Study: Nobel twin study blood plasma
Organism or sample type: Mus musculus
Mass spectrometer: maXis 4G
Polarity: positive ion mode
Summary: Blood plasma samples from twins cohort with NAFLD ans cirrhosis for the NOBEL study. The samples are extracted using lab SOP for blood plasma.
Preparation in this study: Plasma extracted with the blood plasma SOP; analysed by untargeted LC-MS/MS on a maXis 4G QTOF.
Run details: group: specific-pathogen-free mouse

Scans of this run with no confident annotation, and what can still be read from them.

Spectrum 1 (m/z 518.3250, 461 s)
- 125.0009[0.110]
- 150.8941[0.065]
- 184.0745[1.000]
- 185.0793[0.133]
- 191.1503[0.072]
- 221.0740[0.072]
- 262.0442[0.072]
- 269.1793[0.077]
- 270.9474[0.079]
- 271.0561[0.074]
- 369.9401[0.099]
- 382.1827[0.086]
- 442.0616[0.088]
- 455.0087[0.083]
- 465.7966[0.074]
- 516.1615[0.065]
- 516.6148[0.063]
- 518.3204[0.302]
Fragment formulas: 184.0745 C5H15NO4P+, 125.0009 C2H6O4P+. A weak lead: LPC 18:3, C26H48NO7P, [M+H]+. (p = 0.57)

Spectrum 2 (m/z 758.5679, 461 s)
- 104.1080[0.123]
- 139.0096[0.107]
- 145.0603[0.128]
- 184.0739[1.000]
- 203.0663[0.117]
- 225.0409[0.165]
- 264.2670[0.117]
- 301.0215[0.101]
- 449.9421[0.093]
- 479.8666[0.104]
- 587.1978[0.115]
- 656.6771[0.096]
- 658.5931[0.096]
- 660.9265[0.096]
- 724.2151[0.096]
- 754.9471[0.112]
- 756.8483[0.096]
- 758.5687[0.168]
Fragments: 658.5931 C39H81NO4P+, 184.0739 C5H15NO4P+, 104.1080 C5H14NO+. Likely formula C42H80NO8P ([M+H]+, ion C42H81NO8P+). (p = 0.74)

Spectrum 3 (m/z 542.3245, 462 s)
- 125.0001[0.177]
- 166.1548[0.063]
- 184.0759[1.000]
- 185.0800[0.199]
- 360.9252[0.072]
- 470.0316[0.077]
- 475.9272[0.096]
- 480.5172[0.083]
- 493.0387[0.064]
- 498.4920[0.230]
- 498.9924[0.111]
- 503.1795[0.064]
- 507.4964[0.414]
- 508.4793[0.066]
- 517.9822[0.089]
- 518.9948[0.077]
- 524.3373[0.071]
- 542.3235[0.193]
A weak lead: LPC 20:5, C28H48NO7P, [M+H]+. (p = 0.58)

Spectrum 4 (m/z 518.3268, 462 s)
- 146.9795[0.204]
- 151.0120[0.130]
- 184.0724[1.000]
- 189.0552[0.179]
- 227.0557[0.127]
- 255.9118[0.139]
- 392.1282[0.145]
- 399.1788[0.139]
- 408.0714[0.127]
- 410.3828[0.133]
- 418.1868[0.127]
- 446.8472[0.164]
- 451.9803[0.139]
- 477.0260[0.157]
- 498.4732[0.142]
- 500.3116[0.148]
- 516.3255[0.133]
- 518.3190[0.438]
Ion formula C26H49NO7P+; adduct and structure open. This scan alone may not settle the call.

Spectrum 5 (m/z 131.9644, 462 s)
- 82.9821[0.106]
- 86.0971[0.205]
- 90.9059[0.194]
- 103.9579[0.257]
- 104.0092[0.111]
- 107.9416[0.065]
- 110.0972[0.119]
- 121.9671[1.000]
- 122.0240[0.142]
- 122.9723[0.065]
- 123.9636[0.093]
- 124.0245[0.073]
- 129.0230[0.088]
Likely inorganic or metal-containing ion. This scan alone may not settle the call. (p = 0.78)

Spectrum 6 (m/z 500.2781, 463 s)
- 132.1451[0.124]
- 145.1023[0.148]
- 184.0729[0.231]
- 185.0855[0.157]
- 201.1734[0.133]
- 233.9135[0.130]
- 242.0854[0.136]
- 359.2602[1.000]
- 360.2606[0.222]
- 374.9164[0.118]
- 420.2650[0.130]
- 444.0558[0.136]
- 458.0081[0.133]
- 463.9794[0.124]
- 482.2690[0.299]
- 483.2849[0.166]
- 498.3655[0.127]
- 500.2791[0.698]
Neutral losses: H2O to 482.2690, C2H8NO4P to 359.2602. Fragments: 482.2690 C25H41NO6P+, 359.2602 C23H35O3+. Tentative composition C25H43NO7P+.

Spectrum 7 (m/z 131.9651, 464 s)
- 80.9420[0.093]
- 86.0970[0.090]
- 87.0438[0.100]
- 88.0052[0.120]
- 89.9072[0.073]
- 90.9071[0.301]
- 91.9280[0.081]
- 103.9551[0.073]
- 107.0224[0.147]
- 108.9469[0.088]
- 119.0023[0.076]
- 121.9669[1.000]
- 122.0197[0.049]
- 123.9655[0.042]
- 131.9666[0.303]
Likely inorganic or metal-containing ion. (p = 0.80)

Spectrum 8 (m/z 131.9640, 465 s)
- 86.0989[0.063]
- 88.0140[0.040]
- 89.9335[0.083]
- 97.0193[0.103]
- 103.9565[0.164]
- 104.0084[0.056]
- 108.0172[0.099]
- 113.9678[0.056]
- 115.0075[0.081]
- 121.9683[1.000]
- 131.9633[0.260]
Likely inorganic or metal-containing ion. This scan alone may not settle the call. (p = 0.78)

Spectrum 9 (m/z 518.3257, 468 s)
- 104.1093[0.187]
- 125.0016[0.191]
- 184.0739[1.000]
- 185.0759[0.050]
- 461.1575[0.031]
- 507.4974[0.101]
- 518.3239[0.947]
Ranked ion formulas (unconfirmed): C26H49NO7P+ (score 0.77, explains 43%). Top candidate: [M+H]+ of C26H48NO7P. Assuming C26H49NO7P+: assigned ions: 184.0739 C5H15NO4P+, 125.0016 C2H6O4P+. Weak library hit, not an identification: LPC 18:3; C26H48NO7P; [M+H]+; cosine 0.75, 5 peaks.

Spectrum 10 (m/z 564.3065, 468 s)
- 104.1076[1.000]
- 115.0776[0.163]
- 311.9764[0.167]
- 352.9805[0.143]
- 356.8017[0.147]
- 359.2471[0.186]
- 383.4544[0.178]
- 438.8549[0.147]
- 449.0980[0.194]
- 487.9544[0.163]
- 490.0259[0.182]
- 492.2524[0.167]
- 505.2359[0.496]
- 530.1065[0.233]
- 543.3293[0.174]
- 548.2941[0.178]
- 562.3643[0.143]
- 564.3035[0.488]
Neutral losses: C3H9N to 505.2359. Fragments: 505.2359 C25H39NaO7P+, 104.1076 C5H14NO+. A weak lead: LPC 20:5, C28H48NO7P, [M+Na]+.

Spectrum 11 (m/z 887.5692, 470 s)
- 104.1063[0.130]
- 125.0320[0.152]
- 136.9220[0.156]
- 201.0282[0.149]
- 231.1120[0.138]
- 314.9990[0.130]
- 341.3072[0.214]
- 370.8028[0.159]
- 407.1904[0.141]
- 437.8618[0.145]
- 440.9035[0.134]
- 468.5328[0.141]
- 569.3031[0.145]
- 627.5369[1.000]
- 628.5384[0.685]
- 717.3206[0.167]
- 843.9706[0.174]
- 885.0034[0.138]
A weak lead: PI 38:4, C47H83O13P, [M+H]+.

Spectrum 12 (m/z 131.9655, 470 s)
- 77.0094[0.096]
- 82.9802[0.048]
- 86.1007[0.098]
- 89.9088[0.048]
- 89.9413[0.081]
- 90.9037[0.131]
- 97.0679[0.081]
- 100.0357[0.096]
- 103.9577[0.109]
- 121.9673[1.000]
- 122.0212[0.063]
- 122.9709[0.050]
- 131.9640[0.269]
Likely inorganic or metal-containing ion. (p = 0.80)

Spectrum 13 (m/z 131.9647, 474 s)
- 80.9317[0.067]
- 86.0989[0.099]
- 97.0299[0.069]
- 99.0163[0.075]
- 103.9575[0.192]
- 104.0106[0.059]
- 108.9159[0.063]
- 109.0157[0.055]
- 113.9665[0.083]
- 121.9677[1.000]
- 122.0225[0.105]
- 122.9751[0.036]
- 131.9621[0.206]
Likely inorganic or metal-containing ion. This scan alone may not settle the call. (p = 0.77)

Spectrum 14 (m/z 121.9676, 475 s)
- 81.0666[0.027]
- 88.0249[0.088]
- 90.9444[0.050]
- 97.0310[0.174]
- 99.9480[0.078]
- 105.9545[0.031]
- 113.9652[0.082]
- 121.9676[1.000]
Likely inorganic or metal-containing ion. This scan alone may not settle the call. (p = 0.77)

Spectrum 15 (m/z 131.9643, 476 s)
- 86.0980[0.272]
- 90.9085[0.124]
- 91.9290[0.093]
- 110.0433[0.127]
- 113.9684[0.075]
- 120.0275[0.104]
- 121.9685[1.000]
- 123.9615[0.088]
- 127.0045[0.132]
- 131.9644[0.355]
Likely inorganic or metal-containing ion. This scan alone may not settle the call. (p = 0.78)

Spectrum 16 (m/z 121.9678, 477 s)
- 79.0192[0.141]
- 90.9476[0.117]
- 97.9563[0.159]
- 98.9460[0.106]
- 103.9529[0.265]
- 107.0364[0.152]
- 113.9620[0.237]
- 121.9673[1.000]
Likely inorganic or metal-containing ion. (p = 0.65)

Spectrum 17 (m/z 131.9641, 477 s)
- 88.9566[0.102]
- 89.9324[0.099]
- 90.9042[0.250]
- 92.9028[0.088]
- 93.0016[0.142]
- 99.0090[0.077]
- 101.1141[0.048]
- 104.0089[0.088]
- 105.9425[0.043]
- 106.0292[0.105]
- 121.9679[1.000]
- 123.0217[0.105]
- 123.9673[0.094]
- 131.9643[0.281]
Likely inorganic or metal-containing ion. This scan alone may not settle the call. (p = 0.78)

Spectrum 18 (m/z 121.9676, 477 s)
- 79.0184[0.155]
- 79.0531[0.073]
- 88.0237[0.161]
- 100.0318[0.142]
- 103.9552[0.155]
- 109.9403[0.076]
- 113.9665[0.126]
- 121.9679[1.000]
Likely inorganic or metal-containing ion. (p = 0.80)

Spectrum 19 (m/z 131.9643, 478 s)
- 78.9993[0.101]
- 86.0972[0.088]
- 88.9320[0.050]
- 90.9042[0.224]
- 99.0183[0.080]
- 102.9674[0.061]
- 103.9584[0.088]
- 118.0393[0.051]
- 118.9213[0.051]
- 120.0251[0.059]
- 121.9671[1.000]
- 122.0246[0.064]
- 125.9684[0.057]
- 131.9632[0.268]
Likely inorganic or metal-containing ion. (p = 0.80)

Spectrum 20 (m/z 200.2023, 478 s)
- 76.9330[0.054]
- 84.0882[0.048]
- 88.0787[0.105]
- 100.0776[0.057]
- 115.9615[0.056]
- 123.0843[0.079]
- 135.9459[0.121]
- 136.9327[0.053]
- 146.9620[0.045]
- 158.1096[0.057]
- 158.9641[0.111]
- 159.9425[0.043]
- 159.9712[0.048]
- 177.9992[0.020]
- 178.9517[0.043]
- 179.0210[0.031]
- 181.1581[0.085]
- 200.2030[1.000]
Tentative composition C12H26NO+. This scan alone may not settle the call.

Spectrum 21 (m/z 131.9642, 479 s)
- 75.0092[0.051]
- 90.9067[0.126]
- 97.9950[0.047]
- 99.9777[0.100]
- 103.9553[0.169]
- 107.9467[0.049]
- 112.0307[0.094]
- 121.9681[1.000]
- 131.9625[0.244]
Likely inorganic or metal-containing ion. (p = 0.80)

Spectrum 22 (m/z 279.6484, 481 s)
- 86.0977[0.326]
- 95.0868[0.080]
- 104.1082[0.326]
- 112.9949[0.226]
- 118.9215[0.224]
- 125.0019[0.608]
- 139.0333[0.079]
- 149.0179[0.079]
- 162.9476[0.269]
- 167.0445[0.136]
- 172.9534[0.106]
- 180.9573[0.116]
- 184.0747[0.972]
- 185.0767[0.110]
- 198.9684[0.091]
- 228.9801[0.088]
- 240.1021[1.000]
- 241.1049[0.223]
No annotation.

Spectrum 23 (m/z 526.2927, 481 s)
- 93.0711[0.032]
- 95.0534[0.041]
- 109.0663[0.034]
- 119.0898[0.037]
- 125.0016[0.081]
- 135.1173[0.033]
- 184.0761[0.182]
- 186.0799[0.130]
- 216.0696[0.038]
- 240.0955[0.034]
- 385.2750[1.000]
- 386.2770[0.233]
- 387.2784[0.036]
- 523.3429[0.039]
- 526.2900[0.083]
Neutral losses: C2H8NO4P to 385.2750. Fragment formulas: 184.0761 C12H10NO+, 125.0016 C2H6O4P+. Ion formula C27H45NO7P+; adduct and structure open.

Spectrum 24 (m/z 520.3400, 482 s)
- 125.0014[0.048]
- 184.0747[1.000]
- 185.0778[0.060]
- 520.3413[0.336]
Likely the lipid LPC 18:2 (C26H50NO7P, [M+H]+). (p = 0.84)

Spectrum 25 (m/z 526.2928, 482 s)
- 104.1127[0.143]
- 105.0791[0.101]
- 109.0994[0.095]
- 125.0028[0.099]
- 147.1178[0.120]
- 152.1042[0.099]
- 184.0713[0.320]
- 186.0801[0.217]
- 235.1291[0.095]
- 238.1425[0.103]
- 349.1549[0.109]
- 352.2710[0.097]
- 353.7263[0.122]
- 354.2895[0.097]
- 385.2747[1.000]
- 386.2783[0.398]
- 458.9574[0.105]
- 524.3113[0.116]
Neutral losses: C2H8NO4P to 385.2747. Tentative composition C27H45NO7P+.
